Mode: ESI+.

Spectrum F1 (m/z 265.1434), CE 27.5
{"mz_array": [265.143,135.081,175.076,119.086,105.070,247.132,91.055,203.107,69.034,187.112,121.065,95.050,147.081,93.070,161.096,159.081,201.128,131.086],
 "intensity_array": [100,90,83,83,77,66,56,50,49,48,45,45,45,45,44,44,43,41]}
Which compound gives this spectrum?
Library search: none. No confident formula. Precursor loses H2O to 247.132, CH2O2 + H2O to 201.128, C6H10O4 to 119.086. Small ions: 135.081 C9H11O+, 131.086 C10H11+, 121.065 C8H9O+, 119.086 C9H11+, 105.070 C8H9+, 95.050 C6H7O+, 93.070 C7H9+, 91.055 C7H7+. Possible markers: 91.055 (benzyl or tropylium).

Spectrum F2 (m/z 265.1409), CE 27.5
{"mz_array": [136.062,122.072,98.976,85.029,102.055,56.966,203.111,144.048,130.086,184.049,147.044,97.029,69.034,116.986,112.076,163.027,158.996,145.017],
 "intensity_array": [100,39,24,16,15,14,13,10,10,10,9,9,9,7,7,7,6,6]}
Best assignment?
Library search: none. Candidate ion formulas, none certain: C11H17N6O2+ (score 0.23, explains 64%). Small ions: 136.062 C5H6N5+, 130.086 C6H12NO2+, 122.072 C6H8N3+, 112.076 C6H10NO+, 102.055 C4H8NO2+, 97.029 C5H5O2+, 85.029 C4H5O2+. Possible markers: 136.062 (protonated adenine).

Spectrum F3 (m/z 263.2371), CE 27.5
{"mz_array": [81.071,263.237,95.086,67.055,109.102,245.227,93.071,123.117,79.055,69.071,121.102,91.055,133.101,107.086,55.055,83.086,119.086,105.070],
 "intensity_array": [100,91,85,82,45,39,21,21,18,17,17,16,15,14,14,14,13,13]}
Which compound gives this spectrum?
The ion is C18H31O+. Likely class: Fatty Acyls.
Assigned peaks: 55.055 = C4H7+; 67.055 = C5H7+; 69.071 = C5H9+; 79.055 = C6H7+; 81.071 = C6H9+; 83.086 = C6H11+; 91.055 = C7H7+; 93.071 = C7H9+; 95.086 = C7H11+; 105.070 = C8H9+; 107.086 = C8H11+; 109.102 = C8H13+; 119.086 = C9H11+; 121.102 = C9H13+; 123.117 = C9H15+; 133.101 = C10H13+; 245.227 = C18H29+ (H2O lost); 263.237 = precursor

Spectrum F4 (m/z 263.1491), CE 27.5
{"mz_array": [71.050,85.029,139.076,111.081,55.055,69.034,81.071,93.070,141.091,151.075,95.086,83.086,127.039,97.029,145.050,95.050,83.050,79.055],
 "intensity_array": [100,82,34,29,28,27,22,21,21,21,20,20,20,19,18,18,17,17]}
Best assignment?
[M+H]+ of C12H22O6; a weak lead is CCC=CCCOC1OC(CO)C(O)C(O)C1O or something close to it.
Assigned peaks: 55.055 = C4H7+; 69.034 = C4H5O+; 71.050 = C4H7O+; 79.055 = C6H7+; 81.071 = C6H9+; 83.050 = C5H7O+; 83.086 = C6H11+; 85.029 = C4H5O2+; 93.070 = C7H9+; 95.050 = C6H7O+; 95.086 = C7H11+; 97.029 = C5H5O2+; 111.081 = C7H11O+; 127.039 = C6H7O3+; 139.076 = C8H11O2+; 141.091 = C8H13O2+; 145.050 = C6H9O4+; 151.075 = C9H11O2+

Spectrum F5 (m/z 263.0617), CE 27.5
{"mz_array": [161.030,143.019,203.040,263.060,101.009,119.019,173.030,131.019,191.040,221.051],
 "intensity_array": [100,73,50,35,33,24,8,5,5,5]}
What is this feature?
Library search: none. No confident formula. Precursor loses C2H4O2 to 203.040, C6H10O5 to 101.009.

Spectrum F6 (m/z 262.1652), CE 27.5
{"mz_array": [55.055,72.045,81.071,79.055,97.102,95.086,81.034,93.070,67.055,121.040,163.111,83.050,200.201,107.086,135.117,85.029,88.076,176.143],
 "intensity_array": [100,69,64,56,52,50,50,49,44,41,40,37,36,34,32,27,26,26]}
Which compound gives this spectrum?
Best ion formula, uncertain: C12H24NO5+.
Assigned peaks: 55.055 = C4H7+; 67.055 = C5H7+; 72.045 = C3H6NO+; 79.055 = C6H7+; 81.034 = C5H5O+; 81.071 = C6H9+; 83.050 = C5H7O+; 85.029 = C4H5O2+; 88.076 = C4H10NO+; 93.070 = C7H9+; 95.086 = C7H11+; 97.102 = C7H13+; 107.086 = C8H11+; 135.117 = C10H15+; 163.111 = C11H15O+ (CH9NO4 lost)

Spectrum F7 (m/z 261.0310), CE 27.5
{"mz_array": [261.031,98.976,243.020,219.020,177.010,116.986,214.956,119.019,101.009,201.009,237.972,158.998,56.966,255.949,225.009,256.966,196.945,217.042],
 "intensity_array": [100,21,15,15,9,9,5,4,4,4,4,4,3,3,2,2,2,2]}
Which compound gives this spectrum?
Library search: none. No confident formula. Precursor loses H2O to 243.020, C2H2O to 219.020.

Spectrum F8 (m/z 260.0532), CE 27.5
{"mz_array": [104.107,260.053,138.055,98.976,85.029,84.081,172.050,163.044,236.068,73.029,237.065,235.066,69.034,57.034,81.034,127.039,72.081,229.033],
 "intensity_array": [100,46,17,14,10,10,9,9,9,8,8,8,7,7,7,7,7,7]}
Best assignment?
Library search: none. Candidate ion formulas, none certain: C6H15NO8P+ (score 0.36, explains 46%). Small ions: 138.055 C7H8NO2+, 127.039 C6H7O3+, 104.107 C5H14NO+, 85.029 C4H5O2+, 81.034 C5H5O+, 72.081 C4H10N+. Possible markers: 104.107 (choline).

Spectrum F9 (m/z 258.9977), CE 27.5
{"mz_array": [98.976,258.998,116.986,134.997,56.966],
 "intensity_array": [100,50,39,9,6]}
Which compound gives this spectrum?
Likely inorganic or metal-containing ion.

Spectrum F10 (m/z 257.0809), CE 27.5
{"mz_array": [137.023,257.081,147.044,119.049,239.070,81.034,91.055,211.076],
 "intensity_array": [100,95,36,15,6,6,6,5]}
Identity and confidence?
Likely isoliquiritigenin, O=C(C=Cc1ccc(O)cc1)c1ccc(O)cc1O or a close isomer (C15H12O4, [M+H]+).
Candidates for C15H12O4 [M+H]+, with the chance of each: 42% isoliquiritigenin, O=C(C=Cc1ccc(O)cc1)c1ccc(O)cc1O; 12% Liquiritigenin, O=C1CC(c2ccc(O)cc2)Oc2cc(O)ccc21; 46% none of these
Assigned peaks: 81.034 = C5H5O+; 91.055 = C7H7+; 119.049 = C8H7O+; 137.023 = C7H5O3+; 147.044 = C9H7O2+; 211.076 = C14H11O2+ (CH2O2 lost); 239.070 = C15H11O3+ (H2O lost); 257.081 = precursor

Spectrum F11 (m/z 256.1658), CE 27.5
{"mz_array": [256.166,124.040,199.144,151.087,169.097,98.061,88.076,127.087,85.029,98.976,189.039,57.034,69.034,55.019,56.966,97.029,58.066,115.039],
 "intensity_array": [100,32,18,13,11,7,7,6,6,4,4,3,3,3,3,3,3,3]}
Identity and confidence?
Best ion formula, uncertain: C12H22N3O3+. The call may need more than this one scan.
Assigned peaks: 55.019 = C3H3O+; 57.034 = C3H5O+; 58.066 = C3H8N+; 69.034 = C4H5O+; 85.029 = C4H5O2+; 88.076 = C4H10NO+; 97.029 = C5H5O2+; 98.061 = C5H8NO+; 115.039 = C5H7O3+; 124.040 = C6H6NO2+; 127.087 = C6H11N2O+; 151.087 = C8H11N2O+; 169.097 = C8H13N2O2+ (C4H9NO lost); 199.144 = C10H19N2O2+ (C2H3NO lost); 256.166 = precursor

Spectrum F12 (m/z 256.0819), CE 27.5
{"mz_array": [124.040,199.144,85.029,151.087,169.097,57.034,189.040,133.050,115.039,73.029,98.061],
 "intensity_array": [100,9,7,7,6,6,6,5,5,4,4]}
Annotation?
Likely ribosylnicotinic acid, O=C([O-])c1ccc[n+](C2OC(CO)C(O)C2O)c1 (C11H14NO6, [M]+).
Candidates for C11H13NO6 [M]+, with the chance of each: 80% ribosylnicotinic acid, O=C([O-])c1ccc[n+](C2OC(CO)C(O)C2O)c1; 20% none of these
Assigned peaks: 57.034 = C3H5O+; 73.029 = C3H5O2+; 85.029 = C4H5O2+; 98.061 = C5H8NO+; 115.039 = C5H7O3+; 124.040 = C6H6NO2+; 133.050 = C5H9O4+; 189.040 = C7H9O6+ (C4H5N lost)

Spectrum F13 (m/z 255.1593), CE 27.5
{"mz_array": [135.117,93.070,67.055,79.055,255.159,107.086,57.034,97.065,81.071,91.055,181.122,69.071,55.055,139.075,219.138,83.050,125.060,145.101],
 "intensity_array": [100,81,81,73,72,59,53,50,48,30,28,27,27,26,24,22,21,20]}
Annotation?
Likely formula C14H22O4 ([M+H]+, ion C14H23O4+).
Assigned peaks: 55.055 = C4H7+; 57.034 = C3H5O+; 67.055 = C5H7+; 69.071 = C5H9+; 79.055 = C6H7+; 81.071 = C6H9+; 83.050 = C5H7O+; 91.055 = C7H7+; 93.070 = C7H9+; 97.065 = C6H9O+; 107.086 = C8H11+; 125.060 = C7H9O2+; 135.117 = C10H15+; 139.075 = C8H11O2+; 145.101 = C11H13+; 181.122 = C11H17O2+ (C3H6O2 lost); 219.138 = C14H19O2+ (2 H2O lost); 255.159 = precursor

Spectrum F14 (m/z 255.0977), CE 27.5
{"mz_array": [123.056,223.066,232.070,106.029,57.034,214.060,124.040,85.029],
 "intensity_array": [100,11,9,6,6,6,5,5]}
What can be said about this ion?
Likely Nicotinamide riboside, NC(=O)c1ccc[n+](C2OC(CO)C(O)C2O)c1 (C11H15N2O5, [M]+). Likely class: Organooxygen compounds.
Candidates for C11H15N2O5 [M]+, with the chance of each: 88% Nicotinamide riboside, NC(=O)c1ccc[n+](C2OC(CO)C(O)C2O)c1; 12% none of these
Assigned peaks: 57.034 = C3H5O+; 85.029 = C4H5O2+; 106.029 = C6H4NO+; 123.056 = C6H7N2O+; 124.040 = C6H6NO2+

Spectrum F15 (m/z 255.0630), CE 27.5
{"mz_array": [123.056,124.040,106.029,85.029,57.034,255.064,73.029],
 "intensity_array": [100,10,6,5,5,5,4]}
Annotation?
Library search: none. No confident formula. Small ions: 124.040 C6H6NO2+, 123.056 C6H7N2O+.

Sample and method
Organism listed for the study: Robinia pseudoacacia
Mass spectrometer: Q Exactive
Dataset: Reference metabolome of Robinia pseudoacacia, several tissues, redundant spectra removed
